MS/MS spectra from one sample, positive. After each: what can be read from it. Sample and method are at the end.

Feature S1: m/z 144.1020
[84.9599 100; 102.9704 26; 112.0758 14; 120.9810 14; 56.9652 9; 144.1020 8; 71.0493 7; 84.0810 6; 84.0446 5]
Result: Best ion formula, uncertain: C7H14NO2+. Some main peaks are unassigned, so the spectrum may be mixed. It comes off at 6.8 min.

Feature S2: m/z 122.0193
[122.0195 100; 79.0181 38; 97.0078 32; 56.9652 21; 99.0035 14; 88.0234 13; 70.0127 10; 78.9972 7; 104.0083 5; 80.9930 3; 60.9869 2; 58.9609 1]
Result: Mass differences fit H2O to 104.0083. No formula scored well. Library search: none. It comes off at 6.8 min.

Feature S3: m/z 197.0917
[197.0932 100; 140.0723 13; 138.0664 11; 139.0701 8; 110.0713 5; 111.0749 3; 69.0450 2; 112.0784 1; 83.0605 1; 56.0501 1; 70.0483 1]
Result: Fragments with one fitting formula: 138.0664 C6H8N3O+, 83.0605 C4H7N2+, 69.0450 C3H5N2+. No formula scored well. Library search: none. It comes off at 6.9 min.

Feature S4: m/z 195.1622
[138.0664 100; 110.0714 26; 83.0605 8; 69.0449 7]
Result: Fragments with one fitting formula: 110.0714 C5H8N3+, 83.0605 C4H7N2+, 69.0449 C3H5N2+. Often a marker: 110.0714 (histidine immonium); isomers are possible. No formula scored well. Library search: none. It comes off at 6.9 min.

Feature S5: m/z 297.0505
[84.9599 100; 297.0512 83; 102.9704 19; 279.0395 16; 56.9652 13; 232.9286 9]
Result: Likely inorganic or metal-containing ion. Estimated probability 0.80. It comes off at 6.9 min.

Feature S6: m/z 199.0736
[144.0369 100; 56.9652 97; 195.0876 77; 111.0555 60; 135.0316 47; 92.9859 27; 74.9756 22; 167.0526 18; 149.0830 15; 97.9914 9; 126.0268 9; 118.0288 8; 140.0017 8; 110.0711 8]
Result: Fragments with one fitting formula: 110.0711 C5H8N3+. No formula scored well. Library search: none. It comes off at 7.0 min.

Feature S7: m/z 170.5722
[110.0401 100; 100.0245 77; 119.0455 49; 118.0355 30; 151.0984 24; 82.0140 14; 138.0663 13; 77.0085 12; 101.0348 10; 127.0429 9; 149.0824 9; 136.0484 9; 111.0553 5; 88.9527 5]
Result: No formula scored well. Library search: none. It comes off at 7.0 min.

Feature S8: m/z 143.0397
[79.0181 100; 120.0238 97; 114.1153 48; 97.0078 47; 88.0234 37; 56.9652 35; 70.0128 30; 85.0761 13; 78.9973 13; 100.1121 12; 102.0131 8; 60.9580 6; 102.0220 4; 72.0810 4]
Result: No formula scored well. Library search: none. It comes off at 7.0 min.

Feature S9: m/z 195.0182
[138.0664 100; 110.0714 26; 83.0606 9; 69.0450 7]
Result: Fragments with one fitting formula: 83.0606 C4H7N2+, 69.0450 C3H5N2+. No formula scored well. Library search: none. It comes off at 7.0 min.

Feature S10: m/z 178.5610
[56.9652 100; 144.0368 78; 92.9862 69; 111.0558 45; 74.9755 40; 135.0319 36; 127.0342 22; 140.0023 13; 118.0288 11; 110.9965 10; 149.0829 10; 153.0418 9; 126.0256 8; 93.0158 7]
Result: No formula scored well. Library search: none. It comes off at 7.0 min.

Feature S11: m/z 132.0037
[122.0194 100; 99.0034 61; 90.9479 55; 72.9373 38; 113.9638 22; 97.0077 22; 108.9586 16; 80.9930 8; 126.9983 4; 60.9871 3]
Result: Likely inorganic or metal-containing ion. Estimated probability 0.80. It comes off at 7.0 min.

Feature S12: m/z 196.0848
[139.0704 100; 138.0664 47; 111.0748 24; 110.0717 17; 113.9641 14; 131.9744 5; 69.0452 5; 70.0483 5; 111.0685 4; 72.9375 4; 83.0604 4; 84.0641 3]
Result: Fragments with one fitting formula: 138.0664 C6H8N3O+, 110.0717 C5H8N3+. Often a marker: 110.0717 (histidine immonium); isomers are possible. No formula scored well. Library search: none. It comes off at 7.1 min.

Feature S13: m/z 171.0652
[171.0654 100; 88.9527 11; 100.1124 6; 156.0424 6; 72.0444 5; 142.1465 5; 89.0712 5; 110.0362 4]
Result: Best ion formula, uncertain: C8H11O4+. This scan alone may not settle the call. It comes off at 7.3 min.

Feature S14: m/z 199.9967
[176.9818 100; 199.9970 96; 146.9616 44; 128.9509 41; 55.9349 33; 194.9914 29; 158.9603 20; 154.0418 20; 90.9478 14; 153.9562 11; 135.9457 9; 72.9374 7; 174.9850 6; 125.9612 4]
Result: Likely inorganic or metal-containing ion. Estimated probability 0.80. It comes off at 7.4 min.

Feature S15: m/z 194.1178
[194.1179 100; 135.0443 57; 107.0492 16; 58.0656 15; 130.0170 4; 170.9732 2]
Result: Ion C11H16NO2+, likely [M]+ of C11H16NO2; structure open. Estimated probability 0.88. It comes off at 7.4 min.
Annotated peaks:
- 58.0656 C3H8N+
- 107.0492 C7H7O+ loss of C4H9NO
- 135.0443 C8H7O2+ loss of C3H9N
- 194.1179 C11H16NO2+ precursor
Chance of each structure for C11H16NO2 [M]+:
- (4-carboxyphenyl)methyl-trimethylazanium, C[N+](C)(C)Cc1ccc(C(=O)O)cc1 52%
- (3-carboxyphenyl)methyl-trimethylazanium, C[N+](C)(C)Cc1cccc(C(=O)O)c1 6%
- something else 42%

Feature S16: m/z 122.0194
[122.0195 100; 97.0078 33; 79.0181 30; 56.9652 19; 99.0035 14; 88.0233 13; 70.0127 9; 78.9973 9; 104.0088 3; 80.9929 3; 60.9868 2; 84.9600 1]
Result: Mass differences fit H2O to 104.0088. No formula scored well. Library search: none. It comes off at 7.6 min.

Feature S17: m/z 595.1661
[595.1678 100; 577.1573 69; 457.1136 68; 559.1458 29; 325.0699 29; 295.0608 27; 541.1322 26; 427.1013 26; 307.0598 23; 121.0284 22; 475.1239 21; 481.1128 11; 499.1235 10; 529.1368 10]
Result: Composition C27H31O15+; not identified further. Estimated probability 1.00. It comes off at 7.6 min.
Annotated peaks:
- 121.0284 C7H5O2+
- 295.0608 C17H11O5+
- 307.0598 C18H11O5+
- 457.1136 C23H21O10+
- 475.1239 C23H23O11+
- 481.1128 C25H21O10+
- 499.1235 C25H23O11+ loss of C2H8O4
- 559.1458 C27H27O13+ loss of 2 H2O
- 577.1573 C27H29O14+ loss of H2O
- 595.1678 C27H31O15+ precursor

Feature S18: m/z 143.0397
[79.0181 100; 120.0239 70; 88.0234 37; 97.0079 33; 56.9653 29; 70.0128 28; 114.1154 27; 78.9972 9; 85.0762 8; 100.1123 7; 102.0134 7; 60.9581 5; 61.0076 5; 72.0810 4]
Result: No formula scored well. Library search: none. It comes off at 7.8 min.

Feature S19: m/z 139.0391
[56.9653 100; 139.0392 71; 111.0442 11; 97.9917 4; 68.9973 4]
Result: Best ion formula, uncertain: C7H7O3+. Some main peaks are unassigned, so the spectrum may be mixed. It comes off at 7.8 min.

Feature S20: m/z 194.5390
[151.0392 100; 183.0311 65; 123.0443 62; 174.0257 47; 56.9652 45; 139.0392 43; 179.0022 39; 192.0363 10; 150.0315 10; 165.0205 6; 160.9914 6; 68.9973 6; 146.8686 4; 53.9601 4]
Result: No formula scored well. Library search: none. It comes off at 7.9 min.

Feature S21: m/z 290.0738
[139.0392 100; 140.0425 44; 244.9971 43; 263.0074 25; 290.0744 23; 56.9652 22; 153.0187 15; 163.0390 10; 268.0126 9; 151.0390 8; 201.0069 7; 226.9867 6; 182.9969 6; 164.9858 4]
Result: Composition C15H13O6+; not identified further. The selected precursor is its M+1 isotope peak. It comes off at 8.0 min.

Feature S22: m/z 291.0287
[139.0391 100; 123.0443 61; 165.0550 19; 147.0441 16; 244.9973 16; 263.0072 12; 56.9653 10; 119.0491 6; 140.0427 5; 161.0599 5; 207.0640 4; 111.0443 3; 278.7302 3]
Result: Fragments with one fitting formula: 139.0391 C7H7O3+, 123.0443 C7H7O2+. Candidate ion formulas, none certain: C9H11N2O7S+ 0.11. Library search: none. It comes off at 8.0 min.

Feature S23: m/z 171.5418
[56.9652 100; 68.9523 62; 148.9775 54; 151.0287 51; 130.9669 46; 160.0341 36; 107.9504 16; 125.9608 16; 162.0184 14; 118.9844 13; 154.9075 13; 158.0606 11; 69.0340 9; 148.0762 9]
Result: Likely inorganic or metal-containing ion. Estimated probability 0.65. It comes off at 8.1 min.

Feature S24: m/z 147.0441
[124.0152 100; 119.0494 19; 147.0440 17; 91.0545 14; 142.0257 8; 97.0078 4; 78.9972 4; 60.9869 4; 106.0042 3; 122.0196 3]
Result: Composition C9H7O2+; not identified further. Some main peaks are unassigned, so the spectrum may be mixed. It comes off at 8.2 min.

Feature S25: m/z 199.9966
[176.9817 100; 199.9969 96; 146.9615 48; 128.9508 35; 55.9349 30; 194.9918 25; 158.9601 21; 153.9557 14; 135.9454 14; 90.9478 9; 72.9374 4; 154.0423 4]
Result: Likely inorganic or metal-containing ion. Estimated probability 0.80. It comes off at 8.2 min.

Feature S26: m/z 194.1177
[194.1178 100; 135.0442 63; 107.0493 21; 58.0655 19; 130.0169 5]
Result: Ion C11H16NO2+, likely [M]+ of C11H16NO2; structure open. Estimated probability 0.87. It comes off at 8.4 min.
Annotated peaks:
- 58.0655 C3H8N+
- 107.0493 C7H7O+ loss of C4H9NO
- 135.0442 C8H7O2+ loss of C3H9N
- 194.1178 C11H16NO2+ precursor
Chance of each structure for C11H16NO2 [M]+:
- (4-carboxyphenyl)methyl-trimethylazanium, C[N+](C)(C)Cc1ccc(C(=O)O)cc1 52%
- (3-carboxyphenyl)methyl-trimethylazanium, C[N+](C)(C)Cc1cccc(C(=O)O)c1 6%
- something else 42%

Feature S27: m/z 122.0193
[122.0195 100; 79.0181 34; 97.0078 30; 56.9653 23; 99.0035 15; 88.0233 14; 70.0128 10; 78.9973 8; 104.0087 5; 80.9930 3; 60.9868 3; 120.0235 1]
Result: Mass differences fit H2O to 104.0087. No formula scored well. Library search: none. It comes off at 8.5 min.

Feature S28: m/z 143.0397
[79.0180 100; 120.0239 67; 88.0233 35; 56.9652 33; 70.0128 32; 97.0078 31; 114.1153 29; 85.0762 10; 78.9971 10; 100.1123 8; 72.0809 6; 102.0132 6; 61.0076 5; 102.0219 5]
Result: No formula scored well. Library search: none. It comes off at 8.7 min.

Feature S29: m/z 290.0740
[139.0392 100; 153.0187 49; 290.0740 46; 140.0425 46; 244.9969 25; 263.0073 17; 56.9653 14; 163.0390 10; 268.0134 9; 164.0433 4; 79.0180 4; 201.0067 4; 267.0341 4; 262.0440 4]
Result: Ion C15H13O6+, likely [M+H]+ of C15H12O6; structure open. The selected precursor is its M+1 isotope peak. Estimated probability 0.93. It comes off at 8.7 min.

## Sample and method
Sample origin: Camellia sinensis
Acquired on: Thermo Q-Exactive Focus
Treatment: Hezhou rice pudding tea
Time: 1 years storage
Factory: Guangxi Hezhou Tianzhou Tea Industry Co. Ltd
Material: dark tea leaves
Dataset: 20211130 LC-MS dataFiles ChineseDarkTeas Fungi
